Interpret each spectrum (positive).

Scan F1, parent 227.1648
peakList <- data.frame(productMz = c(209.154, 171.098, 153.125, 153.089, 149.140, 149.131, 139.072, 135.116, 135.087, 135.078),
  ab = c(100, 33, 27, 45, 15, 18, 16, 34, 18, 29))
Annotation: C13H23O3+; most likely C13H22O3 as [M+H]+. No structure assigned. Retention time: 1103 s.

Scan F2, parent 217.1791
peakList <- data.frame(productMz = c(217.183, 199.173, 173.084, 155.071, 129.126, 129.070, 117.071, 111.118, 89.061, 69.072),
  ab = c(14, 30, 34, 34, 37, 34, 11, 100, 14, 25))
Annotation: Ion formula C12H25O3+; adduct and structure open. This scan alone may not settle the call. Retention time: 1104 s.

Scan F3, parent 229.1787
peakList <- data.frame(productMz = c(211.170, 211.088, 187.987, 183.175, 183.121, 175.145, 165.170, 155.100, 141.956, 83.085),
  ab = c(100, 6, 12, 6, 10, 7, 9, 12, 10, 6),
  ion = c("C13H23O2+ loss of H2O", NA, NA, "C12H23O+ loss of CH2O2", NA, NA, NA, NA, NA, "C6H11+"))
Annotation: C13H25O3+; most likely C13H24O3 as [M+H]+. No structure assigned. Retention time: 1097 s.

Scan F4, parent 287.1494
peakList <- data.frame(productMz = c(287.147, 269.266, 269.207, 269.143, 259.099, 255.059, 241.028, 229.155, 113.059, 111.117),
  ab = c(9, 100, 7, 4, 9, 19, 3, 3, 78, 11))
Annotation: Best ion formula, uncertain: C14H23O6+. This ion alone may not settle the call. Retention time: 1094 s.

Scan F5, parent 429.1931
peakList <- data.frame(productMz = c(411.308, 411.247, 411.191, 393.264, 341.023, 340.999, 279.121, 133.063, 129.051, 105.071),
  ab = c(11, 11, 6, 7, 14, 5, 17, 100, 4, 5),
  ion = c(NA, NA, NA, NA, NA, NA, "C15H19O5+", "C9H9O+", NA, "C8H9+"))
Annotation: Best ion formula, uncertain: C24H29O7+. This ion alone may not settle the call. Retention time: 1103 s.

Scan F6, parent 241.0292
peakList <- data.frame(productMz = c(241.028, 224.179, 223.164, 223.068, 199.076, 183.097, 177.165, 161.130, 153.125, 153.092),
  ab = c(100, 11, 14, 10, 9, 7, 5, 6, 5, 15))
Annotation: Ion formula C12H10NaO2S+; adduct and structure open. This ion alone may not settle the call. Retention time: 1094 s.

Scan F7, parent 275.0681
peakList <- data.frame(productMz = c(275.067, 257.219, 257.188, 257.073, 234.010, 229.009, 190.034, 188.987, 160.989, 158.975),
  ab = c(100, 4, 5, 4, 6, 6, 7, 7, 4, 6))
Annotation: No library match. Tentative formulas, best first: C10H15N2O5S+ (score 0.14, explains 38%). Retention time: 1090 s.

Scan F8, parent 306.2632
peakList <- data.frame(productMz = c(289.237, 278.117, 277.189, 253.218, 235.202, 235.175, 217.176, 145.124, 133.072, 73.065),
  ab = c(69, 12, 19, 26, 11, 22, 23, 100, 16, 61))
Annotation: Ion formula C16H36NO4+; adduct and structure open. This scan alone may not settle the call. Retention time: 1102 s.

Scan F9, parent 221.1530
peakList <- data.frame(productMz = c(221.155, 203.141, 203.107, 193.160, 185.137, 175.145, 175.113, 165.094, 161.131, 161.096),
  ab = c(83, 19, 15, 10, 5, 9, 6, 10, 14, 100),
  ion = c("C14H21O2+ (precursor)", "C14H19O+ loss of H2O", NA, "C13H21O+ loss of CO", NA, NA, "C12H15O+ loss of C2H6O", NA, "C12H17+ loss of C2H4O2", "C11H13O+ loss of C3H8O"))
Annotation: C14H21O2+; most likely C14H20O2 as [M+H]+. No structure assigned. This scan alone may not settle the call. Retention time: 1098 s.
Possible structures for C14H20O2 [M+H]+ (probability): 2,6-Di-tert-butyl-1,4-benzoquinone, CC(C)(C)C1=CC(=O)C=C(C(C)(C)C)C1=O, p=0.07; CC(C)(C)C1=CC(=O)C(C(C)(C)C)=CC1=O, p=0.03; something else, p=0.90

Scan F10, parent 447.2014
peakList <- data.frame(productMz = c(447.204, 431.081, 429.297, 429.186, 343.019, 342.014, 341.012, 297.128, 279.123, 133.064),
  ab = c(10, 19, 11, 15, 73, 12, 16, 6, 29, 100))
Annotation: Best ion formula, uncertain: C24H31O8+. This scan alone may not settle the call. Retention time: 1104 s.

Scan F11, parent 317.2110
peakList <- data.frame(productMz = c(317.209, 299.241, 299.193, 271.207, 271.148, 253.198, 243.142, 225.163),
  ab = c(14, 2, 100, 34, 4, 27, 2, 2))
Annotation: Ion formula C20H29O3+; adduct and structure open. Retention time: 1099 s.

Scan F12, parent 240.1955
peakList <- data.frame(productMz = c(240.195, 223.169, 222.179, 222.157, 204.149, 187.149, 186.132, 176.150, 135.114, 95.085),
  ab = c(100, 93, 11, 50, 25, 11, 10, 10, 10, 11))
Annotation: Ion formula C14H26NO2+; adduct and structure open. This scan alone may not settle the call. Retention time: 1096 s.

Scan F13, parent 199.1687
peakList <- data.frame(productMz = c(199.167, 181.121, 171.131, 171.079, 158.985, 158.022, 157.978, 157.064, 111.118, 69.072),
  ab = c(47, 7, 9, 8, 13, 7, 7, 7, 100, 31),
  ion = c(NA, NA, NA, NA, NA, NA, NA, NA, "C8H15+ loss of C4H8O2", NA))
Annotation: C12H23O2+; most likely C12H22O2 as [M+H]+. No structure assigned. This scan alone may not settle the call. Retention time: 1092 s.
Possible structures (probability): 1-Octen-3-yl butyrate, C=CC(CCCCC)OC(=O)CCC as [M+H]+, p=0.11; CC(C)C(=O)OCC(C)(C)C(O)C(C)C as [M+H-H2O]+, p=0.03; something else, p=0.86

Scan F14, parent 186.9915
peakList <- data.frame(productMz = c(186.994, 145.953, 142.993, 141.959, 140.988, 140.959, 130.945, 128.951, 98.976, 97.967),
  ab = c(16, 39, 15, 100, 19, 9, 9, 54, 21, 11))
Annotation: Reads as inorganic or metal-containing ion. Retention time: 1096 s.

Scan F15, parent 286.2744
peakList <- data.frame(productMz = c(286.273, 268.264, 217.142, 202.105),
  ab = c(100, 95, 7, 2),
  ion = c("C17H36NO2+ (precursor)", "C17H34NO+ loss of H2O", NA, NA))
Annotation: A weak lead: SPB 17:1;O2, C17H35NO2, [M+H]+. Retention time: 1097 s.

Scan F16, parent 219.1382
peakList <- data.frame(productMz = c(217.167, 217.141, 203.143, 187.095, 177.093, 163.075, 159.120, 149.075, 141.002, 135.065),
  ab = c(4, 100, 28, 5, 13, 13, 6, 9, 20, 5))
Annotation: Best ion formula, uncertain: C14H19O2+. This spectrum alone may not be enough to confirm it. Retention time: 1091 s.

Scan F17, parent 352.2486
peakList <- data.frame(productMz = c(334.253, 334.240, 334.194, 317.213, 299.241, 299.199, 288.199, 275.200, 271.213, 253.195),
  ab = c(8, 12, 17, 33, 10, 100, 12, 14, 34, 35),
  ion = c(NA, "C20H32NO3+ loss of H2O", NA, "C20H29O3+ loss of H2O + NH3", NA, "C20H27O2+ loss of 2 H2O + NH3", NA, "C18H27O2+ loss of C2H7NO2", NA, "C19H25+ loss of CH9NO4"))
Annotation: Best ion formula, uncertain: C20H34NO4+. Retention time: 1101 s.

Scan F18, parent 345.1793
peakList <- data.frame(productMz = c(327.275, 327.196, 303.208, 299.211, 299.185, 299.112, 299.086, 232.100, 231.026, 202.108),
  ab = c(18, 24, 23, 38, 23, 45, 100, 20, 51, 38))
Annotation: Best ion formula, uncertain: C17H26N2NaO4+. This ion alone may not settle the call. Retention time: 1100 s.

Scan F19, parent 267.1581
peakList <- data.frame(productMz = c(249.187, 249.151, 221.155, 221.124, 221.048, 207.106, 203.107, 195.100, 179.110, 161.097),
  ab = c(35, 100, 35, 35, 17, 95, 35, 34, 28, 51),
  ion = c(NA, "C15H21O3+ loss of H2O", "C14H21O2+ loss of CH2O2", NA, NA, NA, "C13H15O2+ loss of C2H8O2", "C11H15O3+ loss of C4H8O", NA, "C11H13O+"))
Annotation: C15H23O4+; most likely C15H22O4 as [M+H]+. No structure assigned. Retention time: 1099 s.
Possible structures for C15H22O4 [M+H]+ (probability): isonordoperoxide, CC1CC(=O)C2=C1C(O)C1(C(C)C)CCC2(C)OO1, p=0.10; something else, p=0.90

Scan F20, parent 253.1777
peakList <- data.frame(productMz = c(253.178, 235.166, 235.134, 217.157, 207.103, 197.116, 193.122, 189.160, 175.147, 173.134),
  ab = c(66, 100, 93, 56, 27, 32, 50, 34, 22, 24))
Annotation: Best ion formula, uncertain: C15H25O3+. This scan alone may not settle the call. Retention time: 1093 s.

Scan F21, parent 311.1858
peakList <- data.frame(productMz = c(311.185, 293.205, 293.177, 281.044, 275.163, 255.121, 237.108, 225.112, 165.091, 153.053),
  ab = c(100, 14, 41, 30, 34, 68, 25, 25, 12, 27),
  ion = c("C17H27O5+ (precursor)", NA, "C17H25O4+ loss of H2O", NA, "C17H23O3+ loss of 2 H2O", "C13H19O5+ loss of C4H8", NA, "C12H17O4+ loss of C5H10O", "C10H13O2+", "C8H9O3+"))
Annotation: Best ion formula, uncertain: C17H27O5+. Retention time: 1090 s.
Possible structures for C17H26O5 [M+H]+ (probability): Portentol, CC1OC2(C(C)C(O)C1C)C(C)C1OC(=O)C2(C)C(=O)C1C, p=0.22; something else, p=0.78

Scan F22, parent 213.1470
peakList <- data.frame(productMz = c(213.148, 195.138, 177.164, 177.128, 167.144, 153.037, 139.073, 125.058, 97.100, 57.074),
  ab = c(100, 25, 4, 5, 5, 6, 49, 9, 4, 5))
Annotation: Ion formula C12H21O3+; adduct and structure open. This scan alone may not settle the call. Retention time: 1091 s.

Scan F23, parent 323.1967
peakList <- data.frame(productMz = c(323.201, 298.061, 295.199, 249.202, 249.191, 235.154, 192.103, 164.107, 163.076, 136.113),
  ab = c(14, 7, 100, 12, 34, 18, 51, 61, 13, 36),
  ion = c("C17H27N2O4+ (precursor)", NA, "C16H27N2O3+ loss of CO", NA, NA, NA, "C11H14NO2+", "C10H14NO+", "C10H11O2+", "C9H14N+"))
Annotation: C17H27N2O4+; most likely C17H26N2O4 as [M+H]+. No structure assigned. Class: Carboxylic acids and derivatives. Retention time: 1093 s.

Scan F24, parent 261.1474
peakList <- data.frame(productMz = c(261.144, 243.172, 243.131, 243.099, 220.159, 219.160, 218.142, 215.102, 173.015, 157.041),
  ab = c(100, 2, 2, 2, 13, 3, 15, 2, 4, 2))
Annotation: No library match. Formula: undetermined. Mass differences fit HNCO to 218.142. Retention time: 1094 s.

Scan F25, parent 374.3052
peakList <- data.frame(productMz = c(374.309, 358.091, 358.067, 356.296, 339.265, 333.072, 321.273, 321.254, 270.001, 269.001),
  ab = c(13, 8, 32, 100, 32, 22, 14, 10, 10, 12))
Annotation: Ion formula C24H40NO2+; adduct and structure open. Retention time: 1099 s.

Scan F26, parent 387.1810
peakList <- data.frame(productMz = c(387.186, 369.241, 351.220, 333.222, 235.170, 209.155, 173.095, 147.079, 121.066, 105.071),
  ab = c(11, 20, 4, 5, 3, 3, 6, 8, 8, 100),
  ion = c(NA, NA, NA, NA, NA, NA, "C12H13O+", NA, "C8H9O+", "C8H9+"))
Annotation: C22H27O6+; most likely C22H26O6 as [M+H]+. No structure assigned. Retention time: 1094 s.
Possible structures for C22H26O6 [M+H]+ (probability): Cc1ccc(C2OC3COC(c4ccc(C)cc4)OC3C(C(O)CO)O2)cc1, p=0.46; Cc1ccccc1C1OC2COC(c3ccccc3C)OC2C(C(O)CO)O1, p=0.07; Cc1ccc(C2OCC(C3OC(c4ccc(C)cc4)OC3C(O)CO)O2)cc1, p=0.04; Cc1ccc(C2OCC(C(O)C(O)C3COC(c4ccc(C)cc4)O3)O2)cc1, p=0.03; something else, p=0.40

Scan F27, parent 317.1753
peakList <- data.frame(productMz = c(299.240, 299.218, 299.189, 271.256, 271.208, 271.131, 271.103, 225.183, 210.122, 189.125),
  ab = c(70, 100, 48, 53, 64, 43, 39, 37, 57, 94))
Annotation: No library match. Formula: undetermined. Retention time: 1092 s.

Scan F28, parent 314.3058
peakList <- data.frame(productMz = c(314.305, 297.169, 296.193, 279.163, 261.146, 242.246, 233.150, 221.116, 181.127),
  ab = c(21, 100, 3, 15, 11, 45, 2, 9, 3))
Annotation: Best ion formula, uncertain: C19H40NO2+. Some main peaks are unassigned, so the spectrum may be mixed. Retention time: 1103 s.

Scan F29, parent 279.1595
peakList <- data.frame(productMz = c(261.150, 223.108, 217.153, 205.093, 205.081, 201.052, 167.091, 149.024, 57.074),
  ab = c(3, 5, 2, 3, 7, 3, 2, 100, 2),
  ion = c(NA, NA, NA, NA, NA, NA, NA, "C8H5O3+", NA))
Annotation: Tentatively Dibutyl phthalate, CCCCOC(=O)c1ccccc1C(=O)OCCCC or a related isomer (C16H22O4, [M+H]+). Class: Benzene and substituted derivatives. This scan alone may not settle the call. Retention time: 1094 s.
Possible structures for C16H22O4 [M+H]+ (probability): Dibutyl phthalate, CCCCOC(=O)c1ccccc1C(=O)OCCCC, p=0.39; Butyl isobutyl phthalate, CCCCOC(=O)c1ccccc1C(=O)OCC(C)C, p=0.13; Octyl hydrogen phthalate, CCCCCCCCOC(=O)c1ccccc1C(=O)O, p=0.04; something else, p=0.44

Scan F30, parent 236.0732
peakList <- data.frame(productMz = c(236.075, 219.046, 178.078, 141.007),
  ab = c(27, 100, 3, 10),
  ion = c("C12H14NO2S+ (precursor)", "C12H11O2S+ loss of NH3", NA, NA))
Annotation: Likely Diphenylsulfone, O=S(=O)(c1ccccc1)c1ccccc1 (C12H10O2S, [M+NH4]+). This scan alone may not settle the call. Retention time: 1096 s.
Possible structures for C12H10O2S [M+NH4]+ (probability): Diphenylsulfone, O=S(=O)(c1ccccc1)c1ccccc1, p=0.76; something else, p=0.24

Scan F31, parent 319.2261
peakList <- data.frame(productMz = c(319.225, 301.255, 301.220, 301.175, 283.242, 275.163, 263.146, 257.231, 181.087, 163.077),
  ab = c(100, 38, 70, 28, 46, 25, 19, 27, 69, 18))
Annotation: Best ion formula, uncertain: C20H31O3+. Retention time: 1102 s.

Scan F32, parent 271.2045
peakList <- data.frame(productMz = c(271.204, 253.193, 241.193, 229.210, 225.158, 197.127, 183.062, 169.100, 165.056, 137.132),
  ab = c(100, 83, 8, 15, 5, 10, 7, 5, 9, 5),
  ion = c("C19H27O+ (precursor)", "C19H25+ loss of H2O", NA, NA, NA, NA, NA, "C13H13+", NA, "C10H17+"))
Annotation: Best ion formula, uncertain: C19H27O+. Possibly formed in the source. Retention time: 1100 s.

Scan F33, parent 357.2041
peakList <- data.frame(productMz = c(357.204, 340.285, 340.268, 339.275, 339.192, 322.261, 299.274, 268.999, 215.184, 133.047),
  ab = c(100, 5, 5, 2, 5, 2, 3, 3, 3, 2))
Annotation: Ion formula C20H30NaO4+; adduct and structure open. This ion alone may not settle the call. Retention time: 1099 s.

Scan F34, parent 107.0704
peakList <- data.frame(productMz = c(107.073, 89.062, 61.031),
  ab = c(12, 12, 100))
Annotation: C4H11O3+; most likely C4H10O3 as [M+H]+. No structure assigned. Some main peaks are unassigned, so the spectrum may be mixed. Retention time: 1091 s.

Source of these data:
Sample origin: Aspergillus sydowii
Mass spectrometer: TripleTOF 5600
Study design: Aspergillus sydowii was grown at optimal (1 M) and saturated (5.13 M) NaCl to study the metabolome under hypersaline stress. Culture supernatants were compared with their matching salt media controls without the fungus.
Time: 4 days
Material: culture supernatant
Method: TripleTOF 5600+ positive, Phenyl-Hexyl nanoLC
Treatment: 1 M NaCl (optimal)
Strain: EXF-12860
Study: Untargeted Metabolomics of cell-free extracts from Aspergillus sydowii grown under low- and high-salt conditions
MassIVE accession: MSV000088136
